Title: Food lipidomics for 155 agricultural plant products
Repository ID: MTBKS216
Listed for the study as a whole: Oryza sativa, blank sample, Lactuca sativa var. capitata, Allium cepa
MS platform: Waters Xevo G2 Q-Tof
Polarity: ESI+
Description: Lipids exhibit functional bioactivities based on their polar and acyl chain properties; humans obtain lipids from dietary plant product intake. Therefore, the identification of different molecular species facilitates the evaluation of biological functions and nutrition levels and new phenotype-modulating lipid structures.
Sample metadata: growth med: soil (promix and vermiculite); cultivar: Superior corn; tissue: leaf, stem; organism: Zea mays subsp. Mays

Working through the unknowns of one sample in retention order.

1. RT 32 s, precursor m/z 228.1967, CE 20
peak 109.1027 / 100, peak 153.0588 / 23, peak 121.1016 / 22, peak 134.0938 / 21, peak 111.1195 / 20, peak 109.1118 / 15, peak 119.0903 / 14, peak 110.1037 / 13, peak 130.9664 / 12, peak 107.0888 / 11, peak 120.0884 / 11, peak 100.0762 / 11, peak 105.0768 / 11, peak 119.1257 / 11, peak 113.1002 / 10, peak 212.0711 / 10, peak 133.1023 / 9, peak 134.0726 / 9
Fragments with one fitting formula: 100.0762 C5H10NO+.

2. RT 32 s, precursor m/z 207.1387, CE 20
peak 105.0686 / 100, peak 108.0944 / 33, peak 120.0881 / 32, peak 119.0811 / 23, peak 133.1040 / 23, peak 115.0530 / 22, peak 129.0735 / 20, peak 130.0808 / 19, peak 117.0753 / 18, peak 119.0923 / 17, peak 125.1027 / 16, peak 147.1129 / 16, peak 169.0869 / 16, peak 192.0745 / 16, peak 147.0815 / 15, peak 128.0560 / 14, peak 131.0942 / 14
Tentative composition C13H19O2+. This spectrum alone may not be enough to confirm it. Much of the strong signal is not assigned to this ion.

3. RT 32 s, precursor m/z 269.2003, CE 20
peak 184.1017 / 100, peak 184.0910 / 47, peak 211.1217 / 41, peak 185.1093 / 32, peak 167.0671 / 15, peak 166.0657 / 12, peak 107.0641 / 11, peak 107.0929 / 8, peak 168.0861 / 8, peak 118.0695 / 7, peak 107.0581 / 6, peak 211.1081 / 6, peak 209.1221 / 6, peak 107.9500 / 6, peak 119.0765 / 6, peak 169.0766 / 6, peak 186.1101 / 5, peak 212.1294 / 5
Ion formula C18H25N2+; adduct and structure open. Much of the strong signal is not assigned to this ion.

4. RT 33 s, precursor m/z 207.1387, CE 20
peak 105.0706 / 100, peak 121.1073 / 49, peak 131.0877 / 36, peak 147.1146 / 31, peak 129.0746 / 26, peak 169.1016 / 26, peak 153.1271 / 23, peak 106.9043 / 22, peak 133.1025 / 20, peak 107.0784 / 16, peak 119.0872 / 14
Tentative composition C13H19O2+. This spectrum alone may not be enough to confirm it. Much of the strong signal is not assigned to this ion.

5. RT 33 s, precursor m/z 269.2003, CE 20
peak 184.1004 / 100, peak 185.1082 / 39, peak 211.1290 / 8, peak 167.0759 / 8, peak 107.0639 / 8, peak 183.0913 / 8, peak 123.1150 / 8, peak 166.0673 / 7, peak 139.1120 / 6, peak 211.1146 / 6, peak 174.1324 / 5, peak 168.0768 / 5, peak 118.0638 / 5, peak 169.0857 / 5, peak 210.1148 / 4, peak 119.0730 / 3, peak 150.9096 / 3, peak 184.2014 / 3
[M+H]+ of C18H24N2; best candidate, uncertain: 6PPD, CC(C)CC(C)Nc1ccc(Nc2ccccc2)cc1. Likely class: Organonitrogen compounds. A better scan would help confirm this.
Structure candidates for C18H24N2 [M+H]+, most likely first: 6PPD, CC(C)CC(C)Nc1ccc(Nc2ccccc2)cc1, p=54%; N-(4-Methylpentan-2-yl)-N-phenylbenzene-1,4-diamine, CC(C)CC(C)N(c1ccccc1)c1ccc(N)cc1, p=23%; something else, p=23%
Peak formulas, by exact mass: 185.1082: C12H13N2+ (loss of C6H12); 184.1004: C12H12N2+•; 183.0913: C12H11N2+ (loss of C6H14)

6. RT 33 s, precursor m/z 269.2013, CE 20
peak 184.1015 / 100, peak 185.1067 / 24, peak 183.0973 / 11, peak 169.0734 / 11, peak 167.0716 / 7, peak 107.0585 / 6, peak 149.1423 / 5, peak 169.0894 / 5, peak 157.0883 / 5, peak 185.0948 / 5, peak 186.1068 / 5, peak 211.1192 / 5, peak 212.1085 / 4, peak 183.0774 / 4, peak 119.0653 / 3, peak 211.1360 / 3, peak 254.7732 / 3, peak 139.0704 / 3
Ion formula C18H25N2+; adduct and structure open. A better scan would help confirm this. Much of the strong signal is not assigned to this ion.

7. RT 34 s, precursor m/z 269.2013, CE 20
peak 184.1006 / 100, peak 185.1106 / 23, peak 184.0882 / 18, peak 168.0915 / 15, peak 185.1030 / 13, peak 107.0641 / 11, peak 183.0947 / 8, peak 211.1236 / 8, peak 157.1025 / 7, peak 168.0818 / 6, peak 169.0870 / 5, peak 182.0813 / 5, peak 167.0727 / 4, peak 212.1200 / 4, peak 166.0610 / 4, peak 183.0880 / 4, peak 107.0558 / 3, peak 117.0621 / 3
6PPD, CC(C)CC(C)Nc1ccc(Nc2ccccc2)cc1; C18H24N2, [M+H]+. No standard was run. Likely class: Organonitrogen compounds. A better scan would help confirm this.
Structure candidates for C18H24N2 [M+H]+, most likely first: 6PPD, CC(C)CC(C)Nc1ccc(Nc2ccccc2)cc1, p=93%; something else, p=7%
Peak formulas, by exact mass: 211.1236: C14H15N2+ (*C(C)Nc1ccc(Nc2ccccc2)cc1); 184.1006: C12H12N2+•

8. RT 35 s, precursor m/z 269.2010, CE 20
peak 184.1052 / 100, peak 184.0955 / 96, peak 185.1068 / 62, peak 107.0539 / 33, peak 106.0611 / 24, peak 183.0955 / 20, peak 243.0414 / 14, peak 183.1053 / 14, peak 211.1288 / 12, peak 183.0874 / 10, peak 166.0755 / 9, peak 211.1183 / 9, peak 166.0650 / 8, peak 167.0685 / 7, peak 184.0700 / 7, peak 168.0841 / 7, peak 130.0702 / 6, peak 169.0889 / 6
Tentative composition C18H25N2+. Much of the strong signal is not assigned to this ion.

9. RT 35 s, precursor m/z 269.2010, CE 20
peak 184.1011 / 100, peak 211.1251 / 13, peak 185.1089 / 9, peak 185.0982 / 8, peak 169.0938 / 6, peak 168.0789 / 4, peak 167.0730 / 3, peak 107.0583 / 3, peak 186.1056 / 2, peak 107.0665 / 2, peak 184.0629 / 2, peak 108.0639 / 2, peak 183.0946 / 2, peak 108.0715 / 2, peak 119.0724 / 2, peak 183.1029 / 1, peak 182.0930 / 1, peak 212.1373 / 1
Ion formula C18H25N2+; adduct and structure open. A better scan would help confirm this.

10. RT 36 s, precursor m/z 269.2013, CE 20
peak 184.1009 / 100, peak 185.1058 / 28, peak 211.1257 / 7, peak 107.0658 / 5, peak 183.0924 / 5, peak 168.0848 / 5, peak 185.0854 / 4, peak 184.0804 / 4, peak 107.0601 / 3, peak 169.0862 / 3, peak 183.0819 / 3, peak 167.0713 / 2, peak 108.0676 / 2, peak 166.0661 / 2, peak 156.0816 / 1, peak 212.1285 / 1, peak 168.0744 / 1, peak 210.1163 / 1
Ion formula C18H25N2+; adduct and structure open. A better scan would help confirm this.

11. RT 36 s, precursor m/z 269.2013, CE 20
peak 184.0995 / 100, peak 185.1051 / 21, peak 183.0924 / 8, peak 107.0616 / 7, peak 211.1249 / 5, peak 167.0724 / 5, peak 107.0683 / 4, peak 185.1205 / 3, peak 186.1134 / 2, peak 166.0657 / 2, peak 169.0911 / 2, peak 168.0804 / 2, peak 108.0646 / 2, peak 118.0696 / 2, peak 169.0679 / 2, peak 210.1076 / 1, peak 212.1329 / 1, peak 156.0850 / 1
6PPD, CC(C)CC(C)Nc1ccc(Nc2ccccc2)cc1; C18H24N2, [M+H]+. No standard was run. A better scan would help confirm this.
Structure candidates for C18H24N2 [M+H]+, most likely first: 6PPD, CC(C)CC(C)Nc1ccc(Nc2ccccc2)cc1, p=93%; something else, p=7%
Peak formulas, by exact mass: 184.0995: C12H12N2+•; 183.0924: C12H11N2+ (loss of C6H14)

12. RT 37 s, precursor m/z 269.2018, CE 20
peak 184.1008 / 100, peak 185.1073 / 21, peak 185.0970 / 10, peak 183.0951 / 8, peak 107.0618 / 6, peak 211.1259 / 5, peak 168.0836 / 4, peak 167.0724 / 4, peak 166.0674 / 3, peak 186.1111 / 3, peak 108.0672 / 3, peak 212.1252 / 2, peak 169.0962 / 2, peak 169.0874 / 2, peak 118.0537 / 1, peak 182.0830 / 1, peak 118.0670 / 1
Ion formula C18H25N2+; adduct and structure open. A better scan would help confirm this.

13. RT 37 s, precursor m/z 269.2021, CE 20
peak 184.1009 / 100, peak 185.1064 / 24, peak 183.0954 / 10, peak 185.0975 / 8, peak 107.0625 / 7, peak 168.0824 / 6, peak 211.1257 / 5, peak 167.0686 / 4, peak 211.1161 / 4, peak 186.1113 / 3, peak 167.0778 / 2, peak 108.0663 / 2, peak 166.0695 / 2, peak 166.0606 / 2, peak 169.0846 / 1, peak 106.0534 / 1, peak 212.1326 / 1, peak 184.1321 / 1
Ion formula C18H25N2+; adduct and structure open. A better scan would help confirm this.

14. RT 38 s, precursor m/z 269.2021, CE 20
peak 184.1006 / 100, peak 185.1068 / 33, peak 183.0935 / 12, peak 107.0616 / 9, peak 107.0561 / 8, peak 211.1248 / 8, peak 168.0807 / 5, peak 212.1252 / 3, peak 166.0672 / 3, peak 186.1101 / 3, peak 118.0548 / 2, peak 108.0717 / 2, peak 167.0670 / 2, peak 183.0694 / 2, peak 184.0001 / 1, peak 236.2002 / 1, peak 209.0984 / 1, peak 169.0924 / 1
6PPD, CC(C)CC(C)Nc1ccc(Nc2ccccc2)cc1; C18H24N2, [M+H]+. No standard was run. Likely class: Organonitrogen compounds. A better scan would help confirm this.
Structure candidates for C18H24N2 [M+H]+, most likely first: 6PPD, CC(C)CC(C)Nc1ccc(Nc2ccccc2)cc1, p=93%; something else, p=7%
Peak formulas, by exact mass: 184.1006: C12H12N2+•; 168.0807: C12H10N+

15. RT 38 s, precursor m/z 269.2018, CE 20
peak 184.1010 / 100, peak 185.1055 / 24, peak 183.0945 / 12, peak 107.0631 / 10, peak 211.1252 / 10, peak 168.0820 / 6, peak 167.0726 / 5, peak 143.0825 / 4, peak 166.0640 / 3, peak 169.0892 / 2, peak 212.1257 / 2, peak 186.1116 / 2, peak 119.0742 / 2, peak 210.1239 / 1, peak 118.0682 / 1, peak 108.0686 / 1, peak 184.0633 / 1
Ion formula C18H25N2+; adduct and structure open. A better scan would help confirm this.

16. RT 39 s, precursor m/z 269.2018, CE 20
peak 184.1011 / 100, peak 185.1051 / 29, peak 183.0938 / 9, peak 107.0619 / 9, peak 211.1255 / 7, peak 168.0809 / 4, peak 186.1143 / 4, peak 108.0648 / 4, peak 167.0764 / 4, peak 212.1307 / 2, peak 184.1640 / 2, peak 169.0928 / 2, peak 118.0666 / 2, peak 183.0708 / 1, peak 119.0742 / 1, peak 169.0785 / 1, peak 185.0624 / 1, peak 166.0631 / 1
Ion formula C18H25N2+; adduct and structure open. A better scan would help confirm this.

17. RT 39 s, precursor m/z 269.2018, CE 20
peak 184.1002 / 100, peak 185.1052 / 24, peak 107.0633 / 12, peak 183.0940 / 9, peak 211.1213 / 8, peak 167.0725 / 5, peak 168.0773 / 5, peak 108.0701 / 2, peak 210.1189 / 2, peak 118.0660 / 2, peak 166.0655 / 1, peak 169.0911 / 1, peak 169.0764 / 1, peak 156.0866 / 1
6PPD, CC(C)CC(C)Nc1ccc(Nc2ccccc2)cc1; C18H24N2, [M+H]+. No standard was run. Likely class: Organonitrogen compounds. A better scan would help confirm this.
Structure candidates for C18H24N2 [M+H]+, most likely first: 6PPD, CC(C)CC(C)Nc1ccc(Nc2ccccc2)cc1, p=93%; something else, p=7%
Peak formulas, by exact mass: 184.1002: C12H12N2+•

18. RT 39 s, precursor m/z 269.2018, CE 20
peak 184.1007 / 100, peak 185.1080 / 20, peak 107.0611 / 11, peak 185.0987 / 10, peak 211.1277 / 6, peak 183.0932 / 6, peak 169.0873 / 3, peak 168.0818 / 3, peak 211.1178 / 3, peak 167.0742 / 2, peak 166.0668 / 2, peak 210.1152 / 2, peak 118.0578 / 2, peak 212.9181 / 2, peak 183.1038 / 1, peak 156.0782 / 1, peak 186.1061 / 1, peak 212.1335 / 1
Ion formula C18H25N2+; adduct and structure open. A better scan would help confirm this.

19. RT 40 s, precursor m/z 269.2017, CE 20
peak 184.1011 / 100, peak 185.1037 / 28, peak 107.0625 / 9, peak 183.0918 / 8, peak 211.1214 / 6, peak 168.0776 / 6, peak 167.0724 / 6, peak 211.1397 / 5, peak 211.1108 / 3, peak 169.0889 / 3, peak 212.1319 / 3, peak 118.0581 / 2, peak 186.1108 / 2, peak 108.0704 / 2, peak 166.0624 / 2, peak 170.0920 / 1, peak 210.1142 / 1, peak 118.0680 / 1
Ion formula C18H25N2+; adduct and structure open. A better scan would help confirm this.

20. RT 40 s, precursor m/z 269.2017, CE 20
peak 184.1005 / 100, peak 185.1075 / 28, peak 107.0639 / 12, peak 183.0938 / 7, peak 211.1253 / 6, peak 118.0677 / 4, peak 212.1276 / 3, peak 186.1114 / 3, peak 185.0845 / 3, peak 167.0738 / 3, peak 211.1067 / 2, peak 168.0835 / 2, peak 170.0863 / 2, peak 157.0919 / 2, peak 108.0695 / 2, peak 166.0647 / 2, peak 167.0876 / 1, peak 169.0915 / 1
6PPD, CC(C)CC(C)Nc1ccc(Nc2ccccc2)cc1; C18H24N2, [M+H]+. No standard was run. Likely class: Organonitrogen compounds. A better scan would help confirm this.
Structure candidates for C18H24N2 [M+H]+, most likely first: 6PPD, CC(C)CC(C)Nc1ccc(Nc2ccccc2)cc1, p=93%; something else, p=7%
Peak formulas, by exact mass: 185.1075: C12H13N2+ (loss of C6H12); 184.1005: C12H12N2+•

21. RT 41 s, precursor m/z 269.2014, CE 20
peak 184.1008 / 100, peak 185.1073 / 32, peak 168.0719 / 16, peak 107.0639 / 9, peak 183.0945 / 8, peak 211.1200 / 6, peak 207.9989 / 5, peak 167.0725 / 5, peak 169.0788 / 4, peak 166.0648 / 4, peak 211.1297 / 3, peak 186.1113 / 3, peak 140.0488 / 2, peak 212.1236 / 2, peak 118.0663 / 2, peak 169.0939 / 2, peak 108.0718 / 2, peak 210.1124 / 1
Ion formula C18H25N2+; adduct and structure open. A better scan would help confirm this.

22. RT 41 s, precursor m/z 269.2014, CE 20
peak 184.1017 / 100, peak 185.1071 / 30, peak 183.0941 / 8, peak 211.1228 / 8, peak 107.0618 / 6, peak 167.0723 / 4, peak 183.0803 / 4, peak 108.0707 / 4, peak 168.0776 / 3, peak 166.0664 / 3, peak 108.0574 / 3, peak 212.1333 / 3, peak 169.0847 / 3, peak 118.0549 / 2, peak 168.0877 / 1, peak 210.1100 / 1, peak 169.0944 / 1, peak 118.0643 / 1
Ion formula C18H25N2+; adduct and structure open. A better scan would help confirm this. Much of the strong signal is not assigned to this ion.

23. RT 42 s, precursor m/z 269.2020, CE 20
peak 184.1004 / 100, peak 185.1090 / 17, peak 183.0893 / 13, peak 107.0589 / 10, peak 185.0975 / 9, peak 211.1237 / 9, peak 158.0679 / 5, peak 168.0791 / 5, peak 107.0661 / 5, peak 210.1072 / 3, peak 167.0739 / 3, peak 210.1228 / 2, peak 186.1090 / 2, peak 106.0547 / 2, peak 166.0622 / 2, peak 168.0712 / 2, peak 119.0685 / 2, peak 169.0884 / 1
6PPD, CC(C)CC(C)Nc1ccc(Nc2ccccc2)cc1; C18H24N2, [M+H]+. No standard was run. Likely class: Organonitrogen compounds. A better scan would help confirm this.
Structure candidates for C18H24N2 [M+H]+, most likely first: 6PPD, CC(C)CC(C)Nc1ccc(Nc2ccccc2)cc1, p=93%; something else, p=7%
Peak formulas, by exact mass: 211.1237: C14H15N2+ (*C(C)Nc1ccc(Nc2ccccc2)cc1); 184.1004: C12H12N2+•

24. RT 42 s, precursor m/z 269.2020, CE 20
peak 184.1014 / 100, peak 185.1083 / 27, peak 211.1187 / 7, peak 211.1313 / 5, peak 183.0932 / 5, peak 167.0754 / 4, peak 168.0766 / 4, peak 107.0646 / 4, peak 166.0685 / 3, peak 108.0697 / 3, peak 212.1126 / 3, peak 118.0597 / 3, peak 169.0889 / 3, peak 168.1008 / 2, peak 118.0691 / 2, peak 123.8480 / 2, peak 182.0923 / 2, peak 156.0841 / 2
Ion formula C18H25N2+; adduct and structure open. A better scan would help confirm this. Much of the strong signal is not assigned to this ion.

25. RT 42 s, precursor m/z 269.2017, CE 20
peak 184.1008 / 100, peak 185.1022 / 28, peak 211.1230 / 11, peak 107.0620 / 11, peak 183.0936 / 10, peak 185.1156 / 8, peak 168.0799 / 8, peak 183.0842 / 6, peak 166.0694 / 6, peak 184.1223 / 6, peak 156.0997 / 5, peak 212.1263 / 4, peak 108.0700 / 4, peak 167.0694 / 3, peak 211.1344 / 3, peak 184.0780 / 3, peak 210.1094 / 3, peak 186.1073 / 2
Ion formula C18H25N2+; adduct and structure open. A better scan would help confirm this.
